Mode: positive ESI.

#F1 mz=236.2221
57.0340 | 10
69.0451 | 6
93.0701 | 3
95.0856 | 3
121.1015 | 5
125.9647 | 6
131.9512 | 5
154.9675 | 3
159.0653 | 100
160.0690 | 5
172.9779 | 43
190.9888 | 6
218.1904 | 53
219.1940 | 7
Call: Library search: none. No confident formula. RT = 3.6 min

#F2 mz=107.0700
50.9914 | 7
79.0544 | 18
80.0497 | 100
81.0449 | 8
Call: Composition C4H11O3+; not identified further. A better scan would help confirm this. Much of the strong signal is not assigned to this ion. RT = 3.6 min

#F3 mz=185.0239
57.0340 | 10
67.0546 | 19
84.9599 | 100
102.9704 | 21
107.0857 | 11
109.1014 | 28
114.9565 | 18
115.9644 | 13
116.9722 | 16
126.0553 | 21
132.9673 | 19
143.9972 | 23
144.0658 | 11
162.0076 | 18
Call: Likely inorganic or metal-containing ion. A better scan would help confirm this. RT = 3.8 min

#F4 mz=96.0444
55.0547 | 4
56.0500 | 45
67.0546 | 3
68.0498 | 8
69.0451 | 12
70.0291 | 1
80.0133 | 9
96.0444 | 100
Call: Main product ions: 80.0133 C4H2NO+, 68.0498 C4H6N+. C5H6NO+; most likely C5H5NO as [M+H]+. No structure assigned. RT = 3.8 min.
Chance of each structure for C5H5NO [M+H]+: 3-hydroxypyridine, Oc1cccnc1 (0.06); 4-Pyridinol, O=c1cc[nH]cc1 (0.04); none of these (0.90)

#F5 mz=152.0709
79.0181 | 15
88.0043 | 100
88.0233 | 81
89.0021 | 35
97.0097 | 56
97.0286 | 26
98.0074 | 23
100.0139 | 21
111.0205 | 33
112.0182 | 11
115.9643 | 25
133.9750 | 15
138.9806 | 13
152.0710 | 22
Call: Ion formula probably C8H10NO2+. This ion alone may not settle the call. Much of the strong signal is not assigned to this ion. RT = 3.8 min

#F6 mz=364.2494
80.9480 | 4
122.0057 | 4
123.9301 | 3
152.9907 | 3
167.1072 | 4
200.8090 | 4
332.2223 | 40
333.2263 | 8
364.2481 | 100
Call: Composition C21H34NO4+; not identified further. A better scan would help confirm this. RT = 3.8 min

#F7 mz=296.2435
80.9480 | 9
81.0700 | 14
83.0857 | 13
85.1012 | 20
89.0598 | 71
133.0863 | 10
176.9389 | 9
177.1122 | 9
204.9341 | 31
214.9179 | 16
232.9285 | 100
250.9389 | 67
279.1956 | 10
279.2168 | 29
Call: Composition C14H34NO5+; not identified further. A better scan would help confirm this. Much of the strong signal is not assigned to this ion. RT = 3.8 min

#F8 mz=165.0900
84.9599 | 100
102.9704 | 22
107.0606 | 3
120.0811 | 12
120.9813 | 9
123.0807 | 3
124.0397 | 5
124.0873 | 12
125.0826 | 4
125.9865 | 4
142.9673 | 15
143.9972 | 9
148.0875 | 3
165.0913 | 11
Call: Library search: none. No confident formula. Low-mass fragments fit 124.0873 C6H10N3+, 120.0811 C8H10N+. RT = 3.9 min

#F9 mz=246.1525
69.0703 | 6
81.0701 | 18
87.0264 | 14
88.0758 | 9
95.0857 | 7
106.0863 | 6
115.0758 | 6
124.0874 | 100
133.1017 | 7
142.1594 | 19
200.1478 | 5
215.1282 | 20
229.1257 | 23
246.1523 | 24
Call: Fragment formulas: 229.1257 C12H21O2S+, 142.1594 C9H20N+. Ion formula probably C12H24NO2S+. RT = 3.9 min

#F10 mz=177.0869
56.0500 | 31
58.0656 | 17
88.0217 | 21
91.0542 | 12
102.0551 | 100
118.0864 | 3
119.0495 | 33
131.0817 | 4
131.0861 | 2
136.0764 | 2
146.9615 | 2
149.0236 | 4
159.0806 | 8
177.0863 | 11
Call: [M+H]+ of C6H12N2O4; best candidate, uncertain: Ethylenediaminediacetic acid, O=C(O)CNCCNCC(=O)O. A better scan would help confirm this. RT = 3.9 min.
Chance of each structure for C6H12N2O4 [M+H]+: Ethylenediaminediacetic acid, O=C(O)CNCCNCC(=O)O (0.55); 2-amino-3-(carboxymethylamino)butanoic acid, CC(NCC(=O)O)C(N)C(=O)O (0.09); 2-amino-4-(2-aminoacetyl)oxybutanoic acid, NCC(=O)OCCC(N)C(=O)O (0.05); none of these (0.31)

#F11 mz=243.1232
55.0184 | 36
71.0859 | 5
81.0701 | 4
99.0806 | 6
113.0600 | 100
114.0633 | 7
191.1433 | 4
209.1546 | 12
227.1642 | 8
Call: Fragment formulas: 113.0600 C6H9O2+, 99.0806 C6H11O+, 71.0859 C5H11+, 55.0184 C3H3O+. C12H19O5+; most likely C12H18O5 as [M+H]+. No structure assigned. RT = 4.1 min.
Chance of each structure for C12H18O5 [M+H]+: 1-(2-prop-2-enoyloxypropoxy)propan-2-yl prop-2-enoate, C=CC(=O)OC(C)COCC(C)OC(=O)C=C (0.07); 1-(1-prop-2-enoyloxypropoxy)propan-2-yl prop-2-enoate, C=CC(=O)OC(C)COC(CC)OC(=O)C=C (0.06); none of these (0.87)

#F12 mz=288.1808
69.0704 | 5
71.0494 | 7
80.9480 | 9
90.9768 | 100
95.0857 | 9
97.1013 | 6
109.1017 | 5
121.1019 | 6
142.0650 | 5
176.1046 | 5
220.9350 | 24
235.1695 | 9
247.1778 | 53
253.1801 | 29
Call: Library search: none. No confident formula. Low-mass fragments fit 121.1019 C9H13+, 109.1017 C8H13+, 97.1013 C7H13+, 95.0857 C7H11+, 71.0494 C4H7O+. RT = 4.1 min

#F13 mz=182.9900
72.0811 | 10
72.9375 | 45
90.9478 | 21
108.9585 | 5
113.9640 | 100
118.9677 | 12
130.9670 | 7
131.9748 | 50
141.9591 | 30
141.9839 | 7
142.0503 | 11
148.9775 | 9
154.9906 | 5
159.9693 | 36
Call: Likely inorganic or metal-containing ion. RT = 4.1 min

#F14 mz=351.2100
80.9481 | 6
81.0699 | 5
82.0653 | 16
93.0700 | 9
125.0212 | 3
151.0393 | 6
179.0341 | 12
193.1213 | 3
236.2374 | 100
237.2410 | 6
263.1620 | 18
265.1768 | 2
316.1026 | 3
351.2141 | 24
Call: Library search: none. Ranked ion formulas (unconfirmed): C19H31N2O2S+ (46% of fragment height). Low-mass fragments fit 93.0700 C7H9+, 82.0653 C5H8N+. RT = 4.3 min

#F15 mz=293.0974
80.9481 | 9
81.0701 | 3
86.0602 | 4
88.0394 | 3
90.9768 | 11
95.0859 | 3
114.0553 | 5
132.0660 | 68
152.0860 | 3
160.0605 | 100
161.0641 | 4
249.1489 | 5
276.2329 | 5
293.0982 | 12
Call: Assigned ions: 160.0605 C6H10NO4+, 132.0660 C5H10NO3+, 114.0553 C5H8NO2+. [M+H]+ of C10H16N2O8; best candidate, uncertain: EDTA, O=C(O)CN(CCN(CC(=O)O)CC(=O)O)CC(=O)O. RT = 4.3 min.
Chance of each structure for C10H16N2O8 [M+H]+: EDTA, O=C(O)CN(CCN(CC(=O)O)CC(=O)O)CC(=O)O (0.67); none of these (0.33)

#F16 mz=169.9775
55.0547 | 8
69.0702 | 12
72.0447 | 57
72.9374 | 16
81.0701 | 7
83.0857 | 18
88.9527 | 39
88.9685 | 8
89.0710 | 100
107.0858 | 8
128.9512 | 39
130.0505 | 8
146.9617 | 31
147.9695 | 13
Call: Likely inorganic or metal-containing ion. A better scan would help confirm this. RT = 4.4 min

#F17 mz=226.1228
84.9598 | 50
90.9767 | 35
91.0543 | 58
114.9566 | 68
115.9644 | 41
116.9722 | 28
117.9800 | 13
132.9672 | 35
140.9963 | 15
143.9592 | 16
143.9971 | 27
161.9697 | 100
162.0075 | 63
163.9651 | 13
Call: Composition C15H16NO+; not identified further. Much of the strong signal is not assigned to this ion. RT = 4.4 min

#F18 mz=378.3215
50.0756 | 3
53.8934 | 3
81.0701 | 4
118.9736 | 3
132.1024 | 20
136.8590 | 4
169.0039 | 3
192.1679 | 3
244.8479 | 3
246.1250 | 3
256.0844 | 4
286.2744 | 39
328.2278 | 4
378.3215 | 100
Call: Composition C20H44NO5+; not identified further. A better scan would help confirm this. RT = 4.4 min.
Chance of each structure for C20H44NO5 [M]+: CCCCCCCCCCCC[N+](CCO)(CC(O)CO)CC(O)CO (in silico) (0.18); none of these (0.82)

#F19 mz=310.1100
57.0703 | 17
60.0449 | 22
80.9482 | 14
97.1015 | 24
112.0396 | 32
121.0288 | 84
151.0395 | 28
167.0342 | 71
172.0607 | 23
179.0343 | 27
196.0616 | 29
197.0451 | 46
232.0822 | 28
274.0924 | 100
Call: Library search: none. No confident formula. Low-mass fragments fit 112.0396 C5H6NO2+, 97.1015 C7H13+, 60.0449 C2H6NO+, 57.0703 C4H9+. RT = 4.4 min

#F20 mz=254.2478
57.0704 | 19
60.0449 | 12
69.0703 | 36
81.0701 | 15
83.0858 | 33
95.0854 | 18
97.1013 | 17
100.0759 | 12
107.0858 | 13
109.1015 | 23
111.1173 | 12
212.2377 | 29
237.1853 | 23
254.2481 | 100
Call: Fragments: 212.2377 C14H30N+, 109.1015 C8H13+, 83.0858 C6H11+, 69.0703 C5H9+. C16H32NO+; most likely C16H31NO as [M+H]+. No structure assigned. RT = 4.5 min

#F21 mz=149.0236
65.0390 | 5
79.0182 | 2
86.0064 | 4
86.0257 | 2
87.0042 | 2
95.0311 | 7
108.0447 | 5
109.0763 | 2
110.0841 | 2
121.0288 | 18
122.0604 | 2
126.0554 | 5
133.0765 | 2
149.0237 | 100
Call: Assigned ions: 121.0288 C7H5O2+, 79.0182 C5H3O+, 65.0390 C5H5+. Composition C8H5O3+; not identified further. Possibly formed in the source. RT = 4.5 min

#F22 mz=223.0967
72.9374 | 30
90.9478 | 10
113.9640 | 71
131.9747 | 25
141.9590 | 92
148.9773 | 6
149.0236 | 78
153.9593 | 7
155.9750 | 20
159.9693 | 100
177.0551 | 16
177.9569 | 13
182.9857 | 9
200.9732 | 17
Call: Assigned ions: 177.0551 C10H9O3+, 149.0236 C8H5O3+. C12H14O4, seen as [M+H]+; assigned to Diethyl phthalate, CCOC(=O)c1ccccc1C(=O)OCC. Much of the strong signal is not assigned to this ion. RT = 4.5 min

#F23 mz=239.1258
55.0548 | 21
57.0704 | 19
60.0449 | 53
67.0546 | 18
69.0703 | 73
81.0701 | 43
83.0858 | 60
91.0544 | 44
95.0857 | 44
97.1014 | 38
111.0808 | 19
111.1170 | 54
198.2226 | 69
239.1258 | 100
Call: C11H20NaO4+; most likely C11H20O4 as [M+Na]+. No structure assigned. RT = 4.5 min

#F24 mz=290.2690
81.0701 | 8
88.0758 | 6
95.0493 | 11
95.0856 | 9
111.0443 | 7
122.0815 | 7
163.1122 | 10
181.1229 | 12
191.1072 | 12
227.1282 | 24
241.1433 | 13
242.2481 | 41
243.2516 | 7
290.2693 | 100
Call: Assigned ions: 242.2481 C15H32NO+, 95.0856 C7H11+, 95.0493 C6H7O+. Ion formula probably C16H36NO3+. RT = 4.5 min.
Chance of each structure for C16H36NO3 [M]+: dodecyl-hydroxy-bis(2-hydroxyethyl)azanium, CCCCCCCCCCCC[N+](O)(CCO)CCO (0.30); none of these (0.70)

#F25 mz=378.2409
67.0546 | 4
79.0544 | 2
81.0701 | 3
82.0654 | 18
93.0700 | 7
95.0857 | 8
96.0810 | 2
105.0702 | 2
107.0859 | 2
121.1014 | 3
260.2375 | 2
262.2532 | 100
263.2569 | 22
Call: Peaks explained: 95.0857 C7H11+, 93.0700 C7H9+, 82.0654 C5H8N+. Composition C18H37NO5P+; not identified further. Much of the strong signal is not assigned to this ion. RT = 4.5 min

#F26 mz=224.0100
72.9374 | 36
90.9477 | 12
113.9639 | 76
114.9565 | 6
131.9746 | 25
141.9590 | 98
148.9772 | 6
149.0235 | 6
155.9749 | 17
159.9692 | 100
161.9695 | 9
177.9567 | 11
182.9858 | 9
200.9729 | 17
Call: Likely inorganic or metal-containing ion. RT = 4.5 min

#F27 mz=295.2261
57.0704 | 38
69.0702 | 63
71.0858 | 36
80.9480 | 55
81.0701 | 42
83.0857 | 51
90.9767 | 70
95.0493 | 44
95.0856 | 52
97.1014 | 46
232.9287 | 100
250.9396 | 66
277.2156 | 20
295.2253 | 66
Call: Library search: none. No confident formula. Precursor loses H2O to 277.2156. Low-mass fragments fit 97.1014 C7H13+, 95.0856 C7H11+, 95.0493 C6H7O+, 83.0857 C6H11+, 69.0702 C5H9+. RT = 4.6 min

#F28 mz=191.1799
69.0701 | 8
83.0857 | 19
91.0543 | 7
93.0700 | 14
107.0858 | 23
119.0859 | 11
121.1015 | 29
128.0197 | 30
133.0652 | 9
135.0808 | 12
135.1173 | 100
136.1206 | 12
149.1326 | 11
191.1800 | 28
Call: Fragments: 135.1173 C10H15+, 121.1015 C9H13+, 119.0859 C9H11+, 107.0858 C8H11+, 93.0700 C7H9+, 83.0857 C6H11+. Ion formula probably C14H23+. RT = 4.6 min

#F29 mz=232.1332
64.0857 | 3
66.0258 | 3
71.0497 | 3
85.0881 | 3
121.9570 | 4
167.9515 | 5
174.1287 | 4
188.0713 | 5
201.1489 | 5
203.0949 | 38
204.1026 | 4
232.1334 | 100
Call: Fragments: 188.0713 C11H10NO2+, 174.1287 C12H16N+. Likely 7-Diethylamino-4-methylcoumarin, CCN(CC)c1ccc2c(C)cc(=O)oc2c1 (C14H17NO2, [M+H]+). Likely class: Coumarins and derivatives. RT = 4.6 min.
Chance of each structure for C14H17NO2 [M+H]+: 7-Diethylamino-4-methylcoumarin, CCN(CC)c1ccc2c(C)cc(=O)oc2c1 (0.81); none of these (0.19)

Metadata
Organism or sample type: Mus musculus
Instrument: Q Exactive
Run details: material: blood plasma; time: 10 weeks
Title: 2018 Mouse intermittent hypoxia (IH) - Blood plasma
Accession: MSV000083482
